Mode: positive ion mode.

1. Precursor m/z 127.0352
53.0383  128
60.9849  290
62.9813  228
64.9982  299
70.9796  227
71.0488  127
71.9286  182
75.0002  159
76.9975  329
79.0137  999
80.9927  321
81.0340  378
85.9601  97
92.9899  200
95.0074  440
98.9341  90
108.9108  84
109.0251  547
Reads as magnesium adduct ion (MgC3H7N2O2+). (p = 0.71). tR 1.0 min.

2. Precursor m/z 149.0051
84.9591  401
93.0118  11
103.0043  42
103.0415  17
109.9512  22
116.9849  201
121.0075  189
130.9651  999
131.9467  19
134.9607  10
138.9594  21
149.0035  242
Reads as inorganic or metal-containing ion. (p = 0.80). tR 1.0 min.

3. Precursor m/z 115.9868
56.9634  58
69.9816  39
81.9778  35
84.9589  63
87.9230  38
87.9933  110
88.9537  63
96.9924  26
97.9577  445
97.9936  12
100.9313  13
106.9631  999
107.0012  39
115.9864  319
Reads as inorganic or metal-containing ion. (p = 0.80). tR 1.0 min.

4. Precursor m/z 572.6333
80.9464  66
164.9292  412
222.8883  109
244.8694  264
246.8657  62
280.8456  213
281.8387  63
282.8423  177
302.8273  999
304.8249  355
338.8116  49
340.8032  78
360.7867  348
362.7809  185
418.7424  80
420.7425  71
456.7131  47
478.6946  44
Reads as inorganic or metal-containing ion. (p = 0.80). tR 1.3 min.

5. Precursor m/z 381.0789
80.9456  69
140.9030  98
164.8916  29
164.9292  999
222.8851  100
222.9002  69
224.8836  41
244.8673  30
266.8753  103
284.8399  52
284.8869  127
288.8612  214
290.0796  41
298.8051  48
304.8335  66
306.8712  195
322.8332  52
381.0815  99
Reads as inorganic or metal-containing ion. (p = 0.80). tR 1.4 min.

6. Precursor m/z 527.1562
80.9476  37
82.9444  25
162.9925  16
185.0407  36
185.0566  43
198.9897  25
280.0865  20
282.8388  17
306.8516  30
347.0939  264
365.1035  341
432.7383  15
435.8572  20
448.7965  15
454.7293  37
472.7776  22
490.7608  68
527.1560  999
C18H32NaO16+; most likely C18H32O16 as [M+Na]+. No structure assigned. Class: Organooxygen compounds. (p = 0.79). tR 1.6 min.
Peaks:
- 185.0407 = C6H10NaO5+
- 347.0939 = C12H20NaO10+
- 365.1035 = C12H22NaO11+
- 527.1560 = C18H32NaO16+ (precursor)

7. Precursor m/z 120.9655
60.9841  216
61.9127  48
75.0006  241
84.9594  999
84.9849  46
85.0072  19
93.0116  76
Reads as inorganic or metal-containing ion. A better scan would help confirm this. (p = 0.76). tR 1.8 min.

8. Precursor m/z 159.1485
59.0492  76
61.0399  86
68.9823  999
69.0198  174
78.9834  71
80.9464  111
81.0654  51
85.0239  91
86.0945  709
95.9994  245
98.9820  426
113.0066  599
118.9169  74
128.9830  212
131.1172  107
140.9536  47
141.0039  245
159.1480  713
Precursor loses C2H4 to 131.1172. No confident formula. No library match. tR 1.8 min.

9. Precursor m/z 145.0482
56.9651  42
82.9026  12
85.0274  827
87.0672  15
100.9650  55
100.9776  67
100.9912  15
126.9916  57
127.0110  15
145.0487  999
Tentative composition C6H9O4+. A better scan would help confirm this. (p = 0.89). tR 1.9 min.
Peaks:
- 85.0274 = C4H5O2+
- 145.0487 = C6H9O4+ (precursor)

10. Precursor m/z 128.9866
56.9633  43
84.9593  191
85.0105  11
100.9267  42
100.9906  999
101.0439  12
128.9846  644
Reads as inorganic or metal-containing ion. A better scan would help confirm this. (p = 0.74). tR 1.9 min.

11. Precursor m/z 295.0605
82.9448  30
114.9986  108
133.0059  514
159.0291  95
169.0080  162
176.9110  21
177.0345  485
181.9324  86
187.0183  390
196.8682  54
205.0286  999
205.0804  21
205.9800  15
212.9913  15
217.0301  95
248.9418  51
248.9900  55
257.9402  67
Precursor loses C6H10O5 to 133.0059, C6H12O6 to 114.9986. Candidate ion formulas, none certain: C12H16NaO5S+, score 0.12. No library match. tR 2.0 min.

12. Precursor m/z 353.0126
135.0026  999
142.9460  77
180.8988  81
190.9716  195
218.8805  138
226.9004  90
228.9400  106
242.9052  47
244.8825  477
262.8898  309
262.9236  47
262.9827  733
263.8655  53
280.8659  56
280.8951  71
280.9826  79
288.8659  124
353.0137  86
Reads as inorganic or metal-containing ion. (p = 0.80). tR 2.0 min.

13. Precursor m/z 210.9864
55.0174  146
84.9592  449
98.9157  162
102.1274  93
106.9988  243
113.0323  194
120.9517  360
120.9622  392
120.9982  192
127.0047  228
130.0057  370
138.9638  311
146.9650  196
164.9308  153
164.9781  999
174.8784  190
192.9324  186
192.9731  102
No confident formula. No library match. tR 2.0 min.

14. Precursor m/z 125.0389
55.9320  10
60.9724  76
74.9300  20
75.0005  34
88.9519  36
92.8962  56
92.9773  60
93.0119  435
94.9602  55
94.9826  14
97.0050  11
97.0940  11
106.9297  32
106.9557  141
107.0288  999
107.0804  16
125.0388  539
Reads as aluminium adduct ion (AlC2H10O4+). (p = 0.79). tR 2.2 min.

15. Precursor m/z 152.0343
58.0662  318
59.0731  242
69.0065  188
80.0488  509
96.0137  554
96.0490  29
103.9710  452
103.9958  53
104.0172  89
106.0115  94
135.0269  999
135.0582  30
No confident formula. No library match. tR 2.4 min.

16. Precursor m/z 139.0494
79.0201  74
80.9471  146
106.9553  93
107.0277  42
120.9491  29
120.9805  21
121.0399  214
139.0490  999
C6H7N2O2+; most likely C6H6N2O2 as [M+H]+. No structure assigned. tR 2.6 min.

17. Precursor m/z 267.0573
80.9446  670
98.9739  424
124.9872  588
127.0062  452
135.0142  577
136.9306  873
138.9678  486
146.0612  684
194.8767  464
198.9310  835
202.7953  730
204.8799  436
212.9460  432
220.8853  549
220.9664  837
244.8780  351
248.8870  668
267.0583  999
Precursor loses C5H8O4 to 135.0142. No confident formula. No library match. tR 2.8 min.

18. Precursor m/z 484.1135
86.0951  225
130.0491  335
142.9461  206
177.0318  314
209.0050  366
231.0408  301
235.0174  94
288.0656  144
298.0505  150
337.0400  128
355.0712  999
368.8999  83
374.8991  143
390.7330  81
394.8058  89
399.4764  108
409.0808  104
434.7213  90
Precursor loses C2H5NO2 to 409.0808, C5H7NO3 to 355.0712. No confident formula. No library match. tR 2.9 min.

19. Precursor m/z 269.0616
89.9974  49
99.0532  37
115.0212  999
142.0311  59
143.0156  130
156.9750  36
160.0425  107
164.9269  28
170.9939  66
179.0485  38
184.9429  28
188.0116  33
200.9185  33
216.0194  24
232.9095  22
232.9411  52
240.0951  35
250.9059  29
Candidate ion formulas, none certain: C8H17N2O4S2+, score 0.11. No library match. tR 2.9 min.

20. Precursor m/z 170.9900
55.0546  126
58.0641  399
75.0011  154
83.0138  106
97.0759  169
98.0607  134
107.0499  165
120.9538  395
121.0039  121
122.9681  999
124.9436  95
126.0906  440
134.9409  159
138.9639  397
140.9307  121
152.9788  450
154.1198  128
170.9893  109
Tentative composition C4H4NaO6+. A better scan would help confirm this. Some main peaks are unassigned, so the spectrum may be mixed. tR 2.9 min.

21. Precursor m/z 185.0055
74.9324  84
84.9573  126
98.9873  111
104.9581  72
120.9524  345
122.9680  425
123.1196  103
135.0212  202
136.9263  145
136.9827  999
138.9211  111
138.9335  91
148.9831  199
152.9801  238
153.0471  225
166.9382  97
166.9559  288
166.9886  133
Reads as inorganic or metal-containing ion. A better scan would help confirm this. (p = 0.76). tR 2.9 min.

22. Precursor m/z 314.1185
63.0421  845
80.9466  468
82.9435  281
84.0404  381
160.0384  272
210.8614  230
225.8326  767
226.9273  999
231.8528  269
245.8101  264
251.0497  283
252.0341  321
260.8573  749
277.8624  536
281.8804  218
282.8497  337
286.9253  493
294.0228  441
No confident formula. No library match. tR 2.9 min.

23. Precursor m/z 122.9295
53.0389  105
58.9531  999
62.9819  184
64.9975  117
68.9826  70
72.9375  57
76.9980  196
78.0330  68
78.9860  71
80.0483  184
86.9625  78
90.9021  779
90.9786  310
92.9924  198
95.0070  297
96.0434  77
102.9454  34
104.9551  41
Reads as inorganic or metal-containing ion. (p = 0.80). tR 3.0 min.

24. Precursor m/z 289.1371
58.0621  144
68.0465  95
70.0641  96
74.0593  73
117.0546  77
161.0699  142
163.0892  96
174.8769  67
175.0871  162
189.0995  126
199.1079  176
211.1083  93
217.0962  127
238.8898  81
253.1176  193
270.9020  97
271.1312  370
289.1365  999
Precursor loses 2 H2O to 253.1176. No confident formula. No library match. tR 3.0 min.

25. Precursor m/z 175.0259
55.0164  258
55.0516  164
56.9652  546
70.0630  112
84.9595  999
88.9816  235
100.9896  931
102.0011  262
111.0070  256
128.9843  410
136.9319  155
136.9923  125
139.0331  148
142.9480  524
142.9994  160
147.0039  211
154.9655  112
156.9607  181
Reads as inorganic or metal-containing ion. A better scan would help confirm this. (p = 0.78). tR 3.0 min.

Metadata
Organism: Mus musculus
MS platform: 6545 Q-TOF LC/MS
Study design: Bronchoalveolar lavage fluid from mice with or without induced acute respiratory distress syndrome (ARDS) was profiled by untargeted metabolomics. ARDS mice were treated with engineered extracellular vesicles carrying IL10 or IL4, compared with LPS-only and sham groups and healthy controls.
Preparation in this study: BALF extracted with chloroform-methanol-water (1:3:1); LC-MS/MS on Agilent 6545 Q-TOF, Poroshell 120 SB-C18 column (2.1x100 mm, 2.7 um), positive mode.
Treatment: sham (no EV treatment)
Health: ARDS model
Extract: chloroform-methanol-water (1:3:1)
Material: bronchoalveolar lavage fluid
Latitude and longitude as deposited: 40.00 N, 83.02 W
Dataset: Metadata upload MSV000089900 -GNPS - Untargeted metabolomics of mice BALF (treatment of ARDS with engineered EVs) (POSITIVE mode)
